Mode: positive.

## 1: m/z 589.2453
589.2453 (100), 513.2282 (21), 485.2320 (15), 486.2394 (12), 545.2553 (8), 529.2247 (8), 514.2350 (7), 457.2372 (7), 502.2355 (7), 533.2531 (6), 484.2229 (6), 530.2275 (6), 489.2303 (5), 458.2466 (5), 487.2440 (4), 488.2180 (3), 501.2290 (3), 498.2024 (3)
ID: [M+H]+ of C35H32N4O5, probably C=CC1=C(C)c2cc3[nH]c(cc4nc(c5c6[nH]c(cc1n2)c(C)c6C(=O)C5C(O)OC)C(C=CC(=O)O)=C4C)c(C)c3C=C. It comes off at 8.7 min.
Peaks:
m/z 458.2466 C33H32NO+ (loss of C2HN3O4)
m/z 484.2229 C29H30N3O4+ (loss of C6H3NO)
m/z 489.2303 C31H29N4O2+ (loss of C4H4O3)
m/z 498.2024 C29H28N3O5+ (loss of C6H5N)
m/z 501.2290 C32H29N4O2+ (loss of C3H4O3)
m/z 513.2282 C33H29N4O2+ (loss of C2H4O3)
m/z 529.2247 C33H29N4O3+ (loss of C2H4O2)
m/z 530.2275 C33H30N4O3+•
m/z 533.2531 C33H33N4O3+ (loss of C2O2)
m/z 545.2553 C34H33N4O3+ (loss of CO2)
m/z 589.2453 precursor
Possible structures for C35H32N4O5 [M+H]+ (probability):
C=CC1=C(C)c2cc3[nH]c(cc4nc(c5c6[nH]c(cc1n2)c(C)c6C(=O)C5C(O)OC)C(C=CC(=O)O)=C4C)c(C)c3C=C (70%)
other (30%)

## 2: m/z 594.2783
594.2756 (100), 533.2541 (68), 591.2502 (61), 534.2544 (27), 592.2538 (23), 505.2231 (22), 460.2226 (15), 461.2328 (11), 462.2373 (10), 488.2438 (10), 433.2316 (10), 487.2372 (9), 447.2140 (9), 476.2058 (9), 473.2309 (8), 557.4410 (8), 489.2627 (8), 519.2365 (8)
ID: Precursor loses C2H4O2 to 534.2544, C5H8O4 to 462.2373. Formula: undetermined. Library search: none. It comes off at 8.8 min.

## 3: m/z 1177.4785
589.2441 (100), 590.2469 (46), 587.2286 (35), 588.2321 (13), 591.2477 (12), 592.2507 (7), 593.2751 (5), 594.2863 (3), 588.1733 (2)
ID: Best ion formula, uncertain: C70H65N8O10+. Another ion of the same compound would help confirm this. Some main peaks are unassigned, so the spectrum may be mixed. It comes off at 8.8 min.

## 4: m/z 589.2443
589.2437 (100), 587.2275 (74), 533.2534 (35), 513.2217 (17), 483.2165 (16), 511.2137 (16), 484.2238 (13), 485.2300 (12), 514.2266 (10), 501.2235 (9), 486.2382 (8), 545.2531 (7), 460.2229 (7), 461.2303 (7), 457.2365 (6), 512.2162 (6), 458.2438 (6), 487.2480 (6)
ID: Ion C35H33N4O5+, likely [M+H]+ of C35H32N4O5; structure open. It comes off at 8.8 min.

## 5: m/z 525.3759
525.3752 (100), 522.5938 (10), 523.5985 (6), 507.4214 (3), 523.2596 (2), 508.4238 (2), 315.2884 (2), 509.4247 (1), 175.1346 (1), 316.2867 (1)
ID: Best ion formula, uncertain: C28H54NaO7+. A better scan would help confirm this. It comes off at 8.8 min.

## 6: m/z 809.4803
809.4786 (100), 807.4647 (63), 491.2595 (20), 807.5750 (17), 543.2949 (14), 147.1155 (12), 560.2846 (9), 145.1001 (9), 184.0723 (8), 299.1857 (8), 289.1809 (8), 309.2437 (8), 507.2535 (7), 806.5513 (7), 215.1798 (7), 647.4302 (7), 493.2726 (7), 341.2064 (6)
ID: Precursor loses C6H10O5 to 647.4302. Formula: undetermined. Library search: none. It comes off at 8.8 min.

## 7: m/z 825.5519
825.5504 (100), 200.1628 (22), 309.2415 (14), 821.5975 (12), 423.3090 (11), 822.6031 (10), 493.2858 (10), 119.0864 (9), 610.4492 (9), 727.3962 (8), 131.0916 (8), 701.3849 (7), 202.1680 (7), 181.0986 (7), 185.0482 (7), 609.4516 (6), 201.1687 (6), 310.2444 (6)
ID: By mass alone: 119.0864 C9H11+. Formula: undetermined. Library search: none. It comes off at 9.0 min.

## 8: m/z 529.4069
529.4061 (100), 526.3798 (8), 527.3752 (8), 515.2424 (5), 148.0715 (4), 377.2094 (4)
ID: Best ion formula, uncertain: C28H58NaO7+. Another ion of the same compound would help confirm this. It comes off at 9.0 min.

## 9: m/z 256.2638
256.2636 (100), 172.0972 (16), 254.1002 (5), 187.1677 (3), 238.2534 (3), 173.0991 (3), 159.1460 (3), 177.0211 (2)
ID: Best ion formula, uncertain: C16H34NO+. It comes off at 9.1 min.

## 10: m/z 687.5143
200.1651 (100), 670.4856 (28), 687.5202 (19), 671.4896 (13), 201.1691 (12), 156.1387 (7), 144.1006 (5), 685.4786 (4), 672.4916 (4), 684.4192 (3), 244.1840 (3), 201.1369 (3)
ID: Precursor loses NH3 to 670.4856. By mass alone: 156.1387 C9H18NO+. Formula: undetermined. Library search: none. It comes off at 9.2 min.

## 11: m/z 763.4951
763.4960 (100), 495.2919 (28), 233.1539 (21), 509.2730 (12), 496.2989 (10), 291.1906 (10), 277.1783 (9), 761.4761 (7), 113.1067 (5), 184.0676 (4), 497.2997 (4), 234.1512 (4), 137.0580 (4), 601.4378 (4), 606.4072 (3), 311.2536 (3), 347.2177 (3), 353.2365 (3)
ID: Precursor loses C6H10O5 to 601.4378. By mass alone: 113.1067 C6H13N2+. Formula: undetermined. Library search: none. It comes off at 9.5 min.

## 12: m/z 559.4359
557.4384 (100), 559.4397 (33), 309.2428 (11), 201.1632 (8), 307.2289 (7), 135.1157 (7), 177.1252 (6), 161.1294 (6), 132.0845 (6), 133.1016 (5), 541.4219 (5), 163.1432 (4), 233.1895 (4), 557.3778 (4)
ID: Best ion formula, uncertain: C35H59O5+. Some main peaks are unassigned, so the spectrum may be mixed. It comes off at 9.9 min.

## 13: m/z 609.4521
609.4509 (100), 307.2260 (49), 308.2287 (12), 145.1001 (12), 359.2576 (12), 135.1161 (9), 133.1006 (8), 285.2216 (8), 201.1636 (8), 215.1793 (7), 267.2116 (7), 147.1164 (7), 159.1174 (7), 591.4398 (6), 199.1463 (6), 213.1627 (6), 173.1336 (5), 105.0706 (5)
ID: Best ion formula, uncertain: C39H61O5+. It comes off at 9.9 min.
Peaks:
m/z 105.0706 C8H9+
m/z 133.1006 C10H13+
m/z 135.1161 C10H15+
m/z 145.1001 C11H13+
m/z 147.1164 C11H15+
m/z 159.1174 C12H15+
m/z 201.1636 C15H21+
m/z 213.1627 C16H21+
m/z 215.1793 C16H23+
m/z 267.2116 C20H27+
m/z 285.2216 C20H29O+
m/z 307.2260 C19H31O3+
m/z 359.2576 C23H35O3+
m/z 591.4398 C39H59O4+ (loss of H2O)
m/z 609.4509 precursor

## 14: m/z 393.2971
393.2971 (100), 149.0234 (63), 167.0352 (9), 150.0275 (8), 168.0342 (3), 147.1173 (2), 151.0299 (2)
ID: Ion C22H42NaO4+, likely [M+Na]+ of C22H42O4; structure open. It comes off at 10.0 min.

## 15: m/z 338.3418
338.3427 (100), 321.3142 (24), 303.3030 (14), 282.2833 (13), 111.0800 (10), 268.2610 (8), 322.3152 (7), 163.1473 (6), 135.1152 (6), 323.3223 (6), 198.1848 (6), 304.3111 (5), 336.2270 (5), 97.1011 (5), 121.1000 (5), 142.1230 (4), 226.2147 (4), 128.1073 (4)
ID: A weak lead: FA 22:1 amide, C22H43NO, [M+H]+. It comes off at 10.0 min.
Peaks:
m/z 97.1011 C7H13+
m/z 111.0800 C7H11O+
m/z 121.1000 C9H13+
m/z 128.1073 C7H14NO+
m/z 142.1230 C8H16NO+ (loss of C14H28)
m/z 163.1473 C12H19+ (loss of C10H25NO)
m/z 198.1848 C12H24NO+ (loss of C10H20)
m/z 303.3030 C22H39+ (loss of H2O + NH3)
m/z 321.3142 C22H41O+ (loss of NH3)
m/z 338.3427 precursor

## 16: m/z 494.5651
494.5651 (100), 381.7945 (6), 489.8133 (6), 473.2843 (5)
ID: Best ion formula, uncertain: C34H72N+. A better scan would help confirm this. It comes off at 10.3 min.

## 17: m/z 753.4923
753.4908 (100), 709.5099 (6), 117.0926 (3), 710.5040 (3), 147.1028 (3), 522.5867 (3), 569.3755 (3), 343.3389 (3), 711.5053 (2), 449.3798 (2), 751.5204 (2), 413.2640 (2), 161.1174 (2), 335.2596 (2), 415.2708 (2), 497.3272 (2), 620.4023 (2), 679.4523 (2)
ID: Best ion formula, uncertain: C38H74O12P+. A better scan would help confirm this. It comes off at 10.3 min.

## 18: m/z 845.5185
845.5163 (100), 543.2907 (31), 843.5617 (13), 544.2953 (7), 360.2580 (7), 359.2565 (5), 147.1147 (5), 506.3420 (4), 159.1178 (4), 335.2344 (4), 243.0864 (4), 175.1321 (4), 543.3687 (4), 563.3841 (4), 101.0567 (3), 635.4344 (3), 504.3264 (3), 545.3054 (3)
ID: Best ion formula, uncertain: C49H74NaO10+. It comes off at 10.4 min.
Peaks:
m/z 159.1178 C12H15+
m/z 175.1321 C9H19O3+
m/z 243.0864 C11H15O6+
m/z 543.2907 C29H44NaO8+
m/z 545.3054 C29H46NaO8+
m/z 563.3841 C38H52NaO2+
m/z 635.4344 C40H59O6+
m/z 845.5163 precursor

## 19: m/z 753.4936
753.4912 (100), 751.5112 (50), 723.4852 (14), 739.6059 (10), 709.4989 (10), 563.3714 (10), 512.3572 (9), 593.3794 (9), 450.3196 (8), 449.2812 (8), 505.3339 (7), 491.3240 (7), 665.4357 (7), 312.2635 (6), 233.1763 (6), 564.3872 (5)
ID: Best ion formula, uncertain: C38H74O12P+. A better scan would help confirm this. It comes off at 10.5 min.

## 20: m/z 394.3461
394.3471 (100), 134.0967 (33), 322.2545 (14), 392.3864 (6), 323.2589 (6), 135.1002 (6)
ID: [M+H]+ of C28H43N, probably DODPA, CC(C)(C)CC(C)(C)c1ccc(Nc2ccc(C(C)(C)CC(C)(C)C)cc2)cc1. Class: Benzene and substituted derivatives. It comes off at 11.0 min.
Peaks:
m/z 134.0967 C9H12N+
m/z 322.2545 C23H32N+ (piece *C(C)(C)c1ccc(Nc2ccc(C(C)(C)CC(C)(C)C)cc2)cc1)
m/z 394.3471 precursor
Possible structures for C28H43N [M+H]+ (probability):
DODPA, CC(C)(C)CC(C)(C)c1ccc(Nc2ccc(C(C)(C)CC(C)(C)C)cc2)cc1 (70%)
CCCCCC(C)(C)c1ccc(Nc2ccc(C(C)(C)CCCCC)cc2)cc1 (12%)
CCC(C)(C)C(C)(C)c1ccc(Nc2ccc(C(C)(C)C(C)(C)CC)cc2)cc1 (4%)
other (14%)

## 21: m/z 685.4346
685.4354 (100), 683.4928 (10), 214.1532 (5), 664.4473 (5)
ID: Best ion formula, uncertain: C42H63NaO4P+. Another ion of the same compound would help confirm this. It comes off at 11.2 min.

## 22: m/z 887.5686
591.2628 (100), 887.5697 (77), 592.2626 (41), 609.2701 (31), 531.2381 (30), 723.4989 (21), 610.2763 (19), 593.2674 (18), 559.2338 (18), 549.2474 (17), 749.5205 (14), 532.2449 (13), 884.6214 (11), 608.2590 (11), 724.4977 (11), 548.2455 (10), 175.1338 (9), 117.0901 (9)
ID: Best ion formula, uncertain: C55H75N4O6+. Class: Tetrapyrroles and derivatives. A better scan would help confirm this. It comes off at 11.4 min.
Peaks:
m/z 117.0901 C6H13O2+
m/z 175.1338 C9H19O3+
m/z 531.2381 C33H31N4O3+
m/z 548.2455 C35H34NO5+
m/z 549.2474 C33H33N4O4+
m/z 559.2338 C34H31N4O4+
m/z 591.2628 C35H35N4O5+
m/z 608.2590 C35H36N4O6+•
m/z 609.2701 C35H37N4O6+
m/z 610.2763 C35H38N4O6+•
m/z 887.5697 precursor
Possible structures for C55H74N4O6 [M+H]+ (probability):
Bacteriochlorophyll B, CC=C1c2cc3[nH]c4c(c3C)C(=O)C(C(=O)OC)c4c3nc(cc4[nH]c(cc(n2)C1C)c(C(C)=O)c4C)C(C)C3CCC(=O)OCC=C(C)CCCC(C)CCCC(C)CCCC(C)C (13%)
C=Cc1c(=CO)c2cc3nc(c4c5nc(cc6[nH]c(cc1[nH]2)c(C)c6CC)=C(C)C5=C(O)C4C(=O)OC)C(CCC(=O)OCC=C(C)CCCC(C)CCCC(C)CCCC(C)C)C3C (4%)
C=Cc1c2[nH]c(c1C)C=C1NC(=C3c4[nH]c(c(C)c4C(=O)C3C(=O)OC)C=c3[nH]c(c(C=O)c3CC)=C2)C(CCC(=O)OCC=C(C)CCCC(C)CCCC(C)CCCC(C)C)C1C (3%)
other (80%)

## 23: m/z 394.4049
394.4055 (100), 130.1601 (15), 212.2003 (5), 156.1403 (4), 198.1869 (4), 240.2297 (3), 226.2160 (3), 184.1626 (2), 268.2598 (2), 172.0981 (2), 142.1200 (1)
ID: The ion is C26H52NO+. A better scan would help confirm this. It comes off at 11.5 min.

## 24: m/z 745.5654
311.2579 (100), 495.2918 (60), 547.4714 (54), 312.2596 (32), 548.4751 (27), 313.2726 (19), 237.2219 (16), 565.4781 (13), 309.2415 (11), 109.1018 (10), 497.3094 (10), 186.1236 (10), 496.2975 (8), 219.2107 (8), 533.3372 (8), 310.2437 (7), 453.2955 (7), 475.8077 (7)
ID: By mass alone: 109.1018 C8H13+. Formula: undetermined. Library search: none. It comes off at 11.5 min.

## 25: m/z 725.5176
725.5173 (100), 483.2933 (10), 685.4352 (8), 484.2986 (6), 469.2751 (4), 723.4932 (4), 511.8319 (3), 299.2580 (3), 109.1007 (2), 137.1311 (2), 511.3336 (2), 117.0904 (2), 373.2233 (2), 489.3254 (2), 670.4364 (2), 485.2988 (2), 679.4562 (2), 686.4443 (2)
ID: By mass alone: 109.1007 C8H13+. Formula: undetermined. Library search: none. It comes off at 11.9 min.

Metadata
Organism: Cyanobacteria
Acquired on: maXis
Project: Cyanobacteria Plate 32 33 34
Keywords: cyanobacterial extracts
